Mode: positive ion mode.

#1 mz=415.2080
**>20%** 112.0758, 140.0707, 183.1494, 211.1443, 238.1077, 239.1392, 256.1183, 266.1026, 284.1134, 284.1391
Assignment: Ion C19H31N2O8+, likely [M+H]+ of C19H30N2O8; structure open. This scan alone may not settle the call. Estimated probability 0.85. Eluted at 195 s.
Peak assignments: m/z 284.1134 C13H18NO6+ (C6H13NO2 lost); m/z 266.1026 C13H16NO5+ (C6H15NO3 lost); m/z 256.1183 C12H18NO5+ (C7H13NO3 lost); m/z 239.1392 C12H19N2O3+ (C7H12O5 lost); m/z 238.1077 C12H16NO4+ (C7H15NO4 lost); m/z 211.1443 C11H19N2O2+; m/z 183.1494 C10H19N2O+; m/z 140.0707 C7H10NO2+; m/z 112.0758 C6H10NO+

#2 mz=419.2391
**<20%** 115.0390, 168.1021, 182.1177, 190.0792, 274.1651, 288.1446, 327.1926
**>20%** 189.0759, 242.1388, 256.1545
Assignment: Tentative composition C19H35N2O8+. Estimated probability 0.65. Eluted at 192 s.
Peak assignments: m/z 327.1926 C16H27N2O5+ (C3H8O3 lost); m/z 288.1446 C13H22NO6+ (C6H13NO2 lost); m/z 274.1651 C13H24NO5+ (C6H11NO3 lost); m/z 256.1545 C13H22NO4+ (C6H13NO4 lost); m/z 242.1388 C12H20NO4+ (C7H15NO4 lost); m/z 189.0759 C8H13O5+; m/z 182.1177 C10H16NO2+; m/z 168.1021 C9H14NO2+; m/z 115.0390 C5H7O3+

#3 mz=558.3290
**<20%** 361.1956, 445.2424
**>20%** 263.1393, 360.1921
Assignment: Likely CC(C)C(N)C(=O)NC(C(=O)N1CCCC1C(=O)N1CCCC1C(=O)NC(Cc1ccccc1)C(=O)O)C(C)C or a close isomer (C29H43N5O6, [M+H]+). Likely class: Polypeptides. Estimated probability 0.77. Eluted at 188 s.
Peak assignments: m/z 360.1921 C19H26N3O4+ (C10H18N2O2 lost); m/z 263.1393 C14H19N2O3+
Ranked candidates for C29H43N5O6 [M+H]+: CC(C)C(N)C(=O)NC(C(=O)N1CCCC1C(=O)N1CCCC1C(=O)NC(Cc1ccccc1)C(=O)O)C(C)C (77%); none of these (23%)

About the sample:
Sample origin: Streptomyces mirabilis
Instrument: Q Exactive
Study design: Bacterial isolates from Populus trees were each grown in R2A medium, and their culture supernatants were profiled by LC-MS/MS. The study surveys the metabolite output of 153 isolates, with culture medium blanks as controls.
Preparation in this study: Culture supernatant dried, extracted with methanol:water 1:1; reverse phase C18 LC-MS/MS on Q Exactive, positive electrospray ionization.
Sample metadata: strain: Streptomyces mirabilis; medium: R2A; method: C18 reverse phase, positive mode, Q Exactive; extract: methanol-water (1:1); material: culture supernatant
Data set: Populus trees 153 microbial isolates
